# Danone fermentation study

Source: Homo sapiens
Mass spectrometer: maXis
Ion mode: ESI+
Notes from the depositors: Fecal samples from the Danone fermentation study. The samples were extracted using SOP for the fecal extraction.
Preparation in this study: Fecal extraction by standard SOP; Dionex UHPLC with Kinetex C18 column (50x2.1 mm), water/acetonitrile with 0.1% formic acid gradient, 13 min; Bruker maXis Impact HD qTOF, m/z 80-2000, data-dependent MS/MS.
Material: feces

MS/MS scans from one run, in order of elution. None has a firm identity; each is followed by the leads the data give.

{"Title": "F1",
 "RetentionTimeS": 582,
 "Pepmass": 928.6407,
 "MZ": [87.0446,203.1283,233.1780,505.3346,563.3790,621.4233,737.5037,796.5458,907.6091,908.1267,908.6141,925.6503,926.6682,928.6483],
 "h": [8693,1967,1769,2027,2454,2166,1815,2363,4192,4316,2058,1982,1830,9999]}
Fragments with one fitting formula: 87.0446 C4H7O2+. No formula scored well. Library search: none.

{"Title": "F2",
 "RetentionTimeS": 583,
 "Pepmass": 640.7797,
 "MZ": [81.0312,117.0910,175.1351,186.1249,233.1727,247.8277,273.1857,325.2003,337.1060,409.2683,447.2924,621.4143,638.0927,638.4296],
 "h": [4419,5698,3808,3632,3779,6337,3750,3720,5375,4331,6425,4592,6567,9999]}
Fragments with one fitting formula: 117.0910 C6H13O2+. No formula scored well. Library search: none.

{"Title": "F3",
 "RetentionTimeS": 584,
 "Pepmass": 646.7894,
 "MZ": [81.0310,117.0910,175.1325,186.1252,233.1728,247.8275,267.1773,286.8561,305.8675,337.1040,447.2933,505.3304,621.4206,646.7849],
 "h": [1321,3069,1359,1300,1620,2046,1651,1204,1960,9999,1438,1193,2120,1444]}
Fragments with one fitting formula: 117.0910 C6H13O2+. No formula scored well. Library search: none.

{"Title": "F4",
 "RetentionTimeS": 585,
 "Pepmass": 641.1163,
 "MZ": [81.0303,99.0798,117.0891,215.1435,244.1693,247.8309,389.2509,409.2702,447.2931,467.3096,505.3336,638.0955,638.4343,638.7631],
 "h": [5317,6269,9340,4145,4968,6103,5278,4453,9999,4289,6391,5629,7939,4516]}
Ion formula probably C30H25O16+. This scan alone may not settle the call. Much of the strong signal is not assigned to this ion.

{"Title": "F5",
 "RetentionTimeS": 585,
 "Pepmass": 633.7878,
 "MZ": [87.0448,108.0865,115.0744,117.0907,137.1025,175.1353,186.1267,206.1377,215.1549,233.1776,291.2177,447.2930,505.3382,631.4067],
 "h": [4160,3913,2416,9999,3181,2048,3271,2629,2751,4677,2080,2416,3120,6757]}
Fragments with one fitting formula: 117.0907 C6H13O2+. No formula scored well. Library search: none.

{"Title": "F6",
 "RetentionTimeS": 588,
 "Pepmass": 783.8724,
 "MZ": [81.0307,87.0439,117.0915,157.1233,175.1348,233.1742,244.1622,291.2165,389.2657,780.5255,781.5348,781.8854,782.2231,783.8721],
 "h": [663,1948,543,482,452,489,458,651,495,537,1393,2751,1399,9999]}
Fragments with one fitting formula: 117.0915 C6H13O2+, 87.0439 C4H7O2+. No formula scored well. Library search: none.

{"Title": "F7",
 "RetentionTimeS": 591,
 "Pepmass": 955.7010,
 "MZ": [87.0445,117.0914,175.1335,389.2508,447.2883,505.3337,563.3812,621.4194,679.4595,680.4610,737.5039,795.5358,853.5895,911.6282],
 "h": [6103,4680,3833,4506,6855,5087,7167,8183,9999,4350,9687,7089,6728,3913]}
Fragments with one fitting formula: 117.0914 C6H13O2+, 87.0445 C4H7O2+. No formula scored well. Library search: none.

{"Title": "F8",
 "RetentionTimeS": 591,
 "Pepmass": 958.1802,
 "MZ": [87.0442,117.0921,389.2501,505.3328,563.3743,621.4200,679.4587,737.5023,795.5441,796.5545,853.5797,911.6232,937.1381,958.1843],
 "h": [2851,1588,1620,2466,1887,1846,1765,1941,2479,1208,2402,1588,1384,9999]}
Fragments with one fitting formula: 87.0442 C4H7O2+. No formula scored well. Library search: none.

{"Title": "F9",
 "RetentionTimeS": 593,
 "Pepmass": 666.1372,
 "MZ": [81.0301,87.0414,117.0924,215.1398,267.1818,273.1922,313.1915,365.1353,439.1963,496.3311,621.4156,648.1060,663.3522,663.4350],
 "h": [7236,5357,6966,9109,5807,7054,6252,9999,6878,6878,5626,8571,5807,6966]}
Likely inorganic or metal-containing ion. This scan alone may not settle the call. Estimated probability 0.70.

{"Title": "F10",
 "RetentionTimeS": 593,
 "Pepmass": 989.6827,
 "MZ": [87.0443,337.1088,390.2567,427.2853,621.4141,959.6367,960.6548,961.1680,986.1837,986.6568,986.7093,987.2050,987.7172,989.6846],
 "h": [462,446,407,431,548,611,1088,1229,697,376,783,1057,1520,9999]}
Fragments with one fitting formula: 87.0443 C4H7O2+. No formula scored well. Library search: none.

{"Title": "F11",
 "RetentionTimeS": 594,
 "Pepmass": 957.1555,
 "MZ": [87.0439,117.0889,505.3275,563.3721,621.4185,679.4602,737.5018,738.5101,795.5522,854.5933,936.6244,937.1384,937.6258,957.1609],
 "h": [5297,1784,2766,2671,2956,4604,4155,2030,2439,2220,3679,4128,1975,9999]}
Fragments with one fitting formula: 87.0439 C4H7O2+. No formula scored well. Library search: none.

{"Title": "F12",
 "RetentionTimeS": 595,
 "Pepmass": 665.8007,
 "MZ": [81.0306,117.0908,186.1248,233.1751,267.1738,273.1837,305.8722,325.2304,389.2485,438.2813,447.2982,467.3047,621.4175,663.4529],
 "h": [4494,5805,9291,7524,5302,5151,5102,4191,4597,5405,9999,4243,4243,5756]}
Likely inorganic or metal-containing ion. This scan alone may not settle the call. Estimated probability 0.78.

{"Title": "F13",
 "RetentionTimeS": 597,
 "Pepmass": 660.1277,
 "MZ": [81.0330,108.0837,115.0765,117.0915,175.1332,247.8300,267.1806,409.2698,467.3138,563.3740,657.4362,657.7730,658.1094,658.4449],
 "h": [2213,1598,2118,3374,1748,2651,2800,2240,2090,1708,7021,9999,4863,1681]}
Fragments with one fitting formula: 117.0915 C6H13O2+. No formula scored well. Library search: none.

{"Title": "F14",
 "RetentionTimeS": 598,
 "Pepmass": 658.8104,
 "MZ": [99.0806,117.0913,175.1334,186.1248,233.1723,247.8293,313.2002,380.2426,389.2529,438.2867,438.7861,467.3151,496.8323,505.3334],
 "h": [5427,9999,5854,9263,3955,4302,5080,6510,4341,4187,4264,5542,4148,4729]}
Fragments with one fitting formula: 117.0913 C6H13O2+, 99.0806 C6H11O+. No formula scored well. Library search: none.

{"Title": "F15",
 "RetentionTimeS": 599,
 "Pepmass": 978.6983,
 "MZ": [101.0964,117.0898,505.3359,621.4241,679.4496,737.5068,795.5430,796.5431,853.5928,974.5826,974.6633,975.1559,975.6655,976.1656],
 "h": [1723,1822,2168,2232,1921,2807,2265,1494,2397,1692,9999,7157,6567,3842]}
Fragments with one fitting formula: 101.0964 C6H13O+. No formula scored well. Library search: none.

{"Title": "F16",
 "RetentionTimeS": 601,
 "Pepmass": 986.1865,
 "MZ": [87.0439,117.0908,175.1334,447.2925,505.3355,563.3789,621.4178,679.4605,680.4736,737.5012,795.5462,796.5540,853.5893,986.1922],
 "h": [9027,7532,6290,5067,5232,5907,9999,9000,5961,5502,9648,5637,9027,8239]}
Fragments with one fitting formula: 117.0908 C6H13O2+, 87.0439 C4H7O2+. No formula scored well. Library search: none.

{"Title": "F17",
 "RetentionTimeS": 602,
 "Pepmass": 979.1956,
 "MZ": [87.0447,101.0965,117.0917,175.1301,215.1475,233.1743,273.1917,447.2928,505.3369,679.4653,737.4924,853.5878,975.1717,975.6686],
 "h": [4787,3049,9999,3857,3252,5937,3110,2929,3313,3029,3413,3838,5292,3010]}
Fragments with one fitting formula: 101.0965 C6H13O+, 87.0447 C4H7O2+. No formula scored well. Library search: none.

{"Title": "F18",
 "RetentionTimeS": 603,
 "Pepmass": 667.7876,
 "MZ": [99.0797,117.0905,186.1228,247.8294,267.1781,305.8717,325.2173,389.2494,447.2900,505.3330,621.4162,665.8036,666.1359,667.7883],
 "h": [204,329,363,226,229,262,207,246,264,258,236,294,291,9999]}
Likely inorganic or metal-containing ion. This scan alone may not settle the call. Estimated probability 0.76.

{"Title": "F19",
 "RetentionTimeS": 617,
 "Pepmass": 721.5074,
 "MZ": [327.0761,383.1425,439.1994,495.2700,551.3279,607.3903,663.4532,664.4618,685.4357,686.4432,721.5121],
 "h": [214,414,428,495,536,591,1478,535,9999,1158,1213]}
Ion formula probably C44H70N2O4P+. This ion alone may not settle the call. Much of the strong signal is not assigned to this ion.

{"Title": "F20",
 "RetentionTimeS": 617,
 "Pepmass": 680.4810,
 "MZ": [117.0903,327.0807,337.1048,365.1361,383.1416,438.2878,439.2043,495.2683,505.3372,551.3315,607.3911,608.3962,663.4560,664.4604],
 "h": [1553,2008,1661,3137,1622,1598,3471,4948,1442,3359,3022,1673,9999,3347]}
[M+NH4]+ of C42H63O4P, probably Tris(2,4-di-tert-butylphenyl)phosphate, CC(C)(C)c1ccc(OP(=O)(Oc2ccc(C(C)(C)C)cc2C(C)(C)C)Oc2ccc(C(C)(C)C)cc2C(C)(C)C)c(C(C)(C)C)c1.

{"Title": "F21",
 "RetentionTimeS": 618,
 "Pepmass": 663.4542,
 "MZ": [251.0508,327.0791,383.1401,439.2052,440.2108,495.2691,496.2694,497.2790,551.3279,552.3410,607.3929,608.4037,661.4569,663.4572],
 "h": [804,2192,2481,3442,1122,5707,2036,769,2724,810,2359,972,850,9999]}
[M+H]+ of C42H63O4P, probably Tris(2,4-di-tert-butylphenyl)phosphate, CC(C)(C)c1ccc(OP(=O)(Oc2ccc(C(C)(C)C)cc2C(C)(C)C)Oc2ccc(C(C)(C)C)cc2C(C)(C)C)c(C(C)(C)C)c1.

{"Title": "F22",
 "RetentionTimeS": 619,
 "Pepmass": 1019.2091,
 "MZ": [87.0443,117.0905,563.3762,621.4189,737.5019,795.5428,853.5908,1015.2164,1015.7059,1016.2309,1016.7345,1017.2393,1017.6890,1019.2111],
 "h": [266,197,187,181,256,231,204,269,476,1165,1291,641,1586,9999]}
Fragments with one fitting formula: 87.0443 C4H7O2+. No formula scored well. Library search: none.

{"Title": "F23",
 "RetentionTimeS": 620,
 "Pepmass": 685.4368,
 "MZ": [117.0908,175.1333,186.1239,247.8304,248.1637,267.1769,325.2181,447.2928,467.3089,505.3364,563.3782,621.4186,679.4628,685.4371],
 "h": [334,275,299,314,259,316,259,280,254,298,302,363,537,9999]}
Ion formula probably C42H63NaO4P+. This ion alone may not settle the call.

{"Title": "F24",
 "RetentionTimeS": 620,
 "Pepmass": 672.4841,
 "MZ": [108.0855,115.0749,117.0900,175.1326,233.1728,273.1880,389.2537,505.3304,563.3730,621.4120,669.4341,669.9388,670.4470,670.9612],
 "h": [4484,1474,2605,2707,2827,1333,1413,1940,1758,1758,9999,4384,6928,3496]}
No formula scored well. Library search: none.

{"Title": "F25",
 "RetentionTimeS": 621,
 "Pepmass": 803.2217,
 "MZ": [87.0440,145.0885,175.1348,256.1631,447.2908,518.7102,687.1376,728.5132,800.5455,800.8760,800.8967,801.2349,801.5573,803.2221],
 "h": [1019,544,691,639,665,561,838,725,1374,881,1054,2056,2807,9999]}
Fragments with one fitting formula: 87.0440 C4H7O2+. No formula scored well. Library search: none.

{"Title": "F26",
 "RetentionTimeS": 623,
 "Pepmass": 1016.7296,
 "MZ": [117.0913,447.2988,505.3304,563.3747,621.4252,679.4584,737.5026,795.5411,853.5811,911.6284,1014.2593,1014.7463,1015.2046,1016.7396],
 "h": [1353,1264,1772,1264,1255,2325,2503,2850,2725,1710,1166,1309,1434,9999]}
Fragments with one fitting formula: 117.0913 C6H13O2+. No formula scored well. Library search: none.

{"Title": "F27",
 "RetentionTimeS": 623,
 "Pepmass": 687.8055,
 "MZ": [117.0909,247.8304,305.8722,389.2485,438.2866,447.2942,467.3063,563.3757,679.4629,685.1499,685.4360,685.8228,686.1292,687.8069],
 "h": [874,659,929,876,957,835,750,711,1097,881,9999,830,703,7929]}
Fragments with one fitting formula: 117.0909 C6H13O2+. No formula scored well. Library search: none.

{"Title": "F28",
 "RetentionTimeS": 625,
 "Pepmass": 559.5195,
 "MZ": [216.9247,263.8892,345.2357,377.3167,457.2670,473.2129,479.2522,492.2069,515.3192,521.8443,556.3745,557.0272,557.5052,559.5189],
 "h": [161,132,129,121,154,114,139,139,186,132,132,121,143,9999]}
Ion formula probably C34H68N2NaO2+. This ion alone may not settle the call.

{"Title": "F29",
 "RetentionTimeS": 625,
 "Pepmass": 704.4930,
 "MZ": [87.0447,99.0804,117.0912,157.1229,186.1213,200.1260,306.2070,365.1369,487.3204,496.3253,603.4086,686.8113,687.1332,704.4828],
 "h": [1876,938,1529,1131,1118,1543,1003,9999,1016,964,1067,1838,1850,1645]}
Fragments with one fitting formula: 157.1229 C9H17O2+, 117.0912 C6H13O2+, 99.0804 C6H11O+, 87.0447 C4H7O2+. No formula scored well. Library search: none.
